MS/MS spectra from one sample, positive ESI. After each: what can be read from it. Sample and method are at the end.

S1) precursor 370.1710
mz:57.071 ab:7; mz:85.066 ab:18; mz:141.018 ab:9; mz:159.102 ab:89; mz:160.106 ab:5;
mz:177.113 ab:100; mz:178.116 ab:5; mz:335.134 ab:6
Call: Fragments with one fitting formula: 159.102 C8H15O3+, 85.066 C5H9O+. It comes off at 404 s.

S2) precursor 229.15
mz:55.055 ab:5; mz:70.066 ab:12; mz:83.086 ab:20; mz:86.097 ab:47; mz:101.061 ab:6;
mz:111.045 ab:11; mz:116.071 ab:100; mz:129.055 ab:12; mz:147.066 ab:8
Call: Fragments with one fitting formula: 86.097 C5H12N+, 70.066 C4H8N+. Possible markers: 86.097 (leucine or isoleucine immonium). It comes off at 408 s.

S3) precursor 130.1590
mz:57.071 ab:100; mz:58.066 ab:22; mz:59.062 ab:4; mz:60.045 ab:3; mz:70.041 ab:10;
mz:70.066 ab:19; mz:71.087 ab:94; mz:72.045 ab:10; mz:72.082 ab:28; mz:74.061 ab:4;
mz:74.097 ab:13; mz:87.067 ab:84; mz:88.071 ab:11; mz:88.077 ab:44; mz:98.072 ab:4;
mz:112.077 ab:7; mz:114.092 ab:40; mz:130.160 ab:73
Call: Fragments with one fitting formula: 74.097 C4H12N+, 72.082 C4H10N+, 71.087 C5H11+. It comes off at 409 s.

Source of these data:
Sample origin: Avena barbata
Acquired on: Q Exactive
Preparation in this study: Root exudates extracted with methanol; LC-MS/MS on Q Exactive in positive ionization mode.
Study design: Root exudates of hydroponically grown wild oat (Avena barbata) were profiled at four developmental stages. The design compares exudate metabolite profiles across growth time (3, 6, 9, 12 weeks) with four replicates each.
Time: 3 weeks
Material: root exudate
Setting: hydroponic culture
Extract: methanol
Method: positive mode, MS/MS, Q Exactive
Title: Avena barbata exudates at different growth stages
Tags: Plant exudates, LCMS, Avena
Repository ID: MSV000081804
